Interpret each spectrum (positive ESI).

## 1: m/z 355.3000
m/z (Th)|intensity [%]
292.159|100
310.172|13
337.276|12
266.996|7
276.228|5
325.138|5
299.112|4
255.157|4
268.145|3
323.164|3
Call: Likely siloxane background ion. A better scan would help confirm this. (p = 0.93). tR 320 s.

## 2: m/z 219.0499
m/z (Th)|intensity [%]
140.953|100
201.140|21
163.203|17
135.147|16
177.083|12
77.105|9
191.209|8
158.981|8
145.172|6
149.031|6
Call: Ion formula C12H11O2S+; adduct and structure open. A better scan would help confirm this. Much of the strong signal is not assigned to this ion. tR 325 s.

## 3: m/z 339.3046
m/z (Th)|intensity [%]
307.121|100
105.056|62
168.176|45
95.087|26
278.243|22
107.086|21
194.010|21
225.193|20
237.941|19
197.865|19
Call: By mass alone: 107.086 C8H11+, 105.056 C4H9O3+, 95.087 C7H11+. tR 328 s.

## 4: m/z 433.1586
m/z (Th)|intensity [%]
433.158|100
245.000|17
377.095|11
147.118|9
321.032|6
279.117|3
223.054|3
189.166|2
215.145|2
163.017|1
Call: Mass differences fit C4H8 to 377.095. By mass alone: 147.118 C11H15+. Formula candidates: C19H31O7P2+ (100% of fragment height). tR 332 s.

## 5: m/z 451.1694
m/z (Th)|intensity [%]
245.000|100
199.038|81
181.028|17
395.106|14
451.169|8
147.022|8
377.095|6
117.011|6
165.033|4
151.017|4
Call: Tentative composition C19H33O8P2+. (p = 0.51). tR 336 s.
Peak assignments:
147.022 C5H8O3P+
151.017 C4H8O4P+
165.033 C5H10O4P+
181.028 C5H10O5P+
245.000 C5H11O7P2+
377.095 C15H23O7P2+ loss of C4H10O
395.106 C15H25O8P2+ loss of C4H8
451.169 precursor

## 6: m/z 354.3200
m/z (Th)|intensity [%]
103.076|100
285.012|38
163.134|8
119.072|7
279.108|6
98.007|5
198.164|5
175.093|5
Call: By mass alone: 119.072 C5H11O3+, 103.076 C5H11O2+. tR 341 s.

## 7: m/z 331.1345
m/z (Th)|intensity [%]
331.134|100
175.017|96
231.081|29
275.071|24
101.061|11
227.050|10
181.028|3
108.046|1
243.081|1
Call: Tentative composition C15H24O6P+. (p = 0.50). tR 358 s.
Peak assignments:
101.061 C5H9O2+
175.017 C6H8O4P+
227.050 C10H12O4P+
231.081 C10H16O4P+
275.071 C11H16O6P+ loss of C4H8
331.134 precursor
Candidates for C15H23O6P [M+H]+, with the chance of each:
CCCCOP(=O)(OCC1(CO)COC1)Oc1ccccc1 (in silico) 0.15
none of these 0.85

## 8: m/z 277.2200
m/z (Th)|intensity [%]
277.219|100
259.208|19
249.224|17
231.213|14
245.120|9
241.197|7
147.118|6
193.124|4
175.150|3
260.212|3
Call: Tentative composition C18H29O2+. (p = 0.80). tR 361 s.
Peak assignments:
147.118 C11H15+
175.150 C13H19+
193.124 C12H17O2+ loss of C6H12
231.213 C17H27+ loss of CH2O2
241.197 C18H25+ loss of 2 H2O
249.224 C17H29O+ loss of CO
259.208 C18H27O+ loss of H2O
277.219 precursor

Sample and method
Sample origin: Mus musculus
Acquired on: LTQ Orbitrap Velos
Preparation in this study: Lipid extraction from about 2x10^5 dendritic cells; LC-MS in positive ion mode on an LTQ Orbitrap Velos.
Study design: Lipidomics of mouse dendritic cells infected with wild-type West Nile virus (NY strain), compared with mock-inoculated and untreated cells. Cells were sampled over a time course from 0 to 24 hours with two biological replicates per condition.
Sample metadata: time: 12 h; treatment: mock inoculum; method: lipidomics, positive mode, LTQ Orbitrap Velos; material: dendritic cells
Dataset: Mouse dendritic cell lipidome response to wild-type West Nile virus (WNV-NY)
Keywords: omics, proteomics, West Nile virus
Accession: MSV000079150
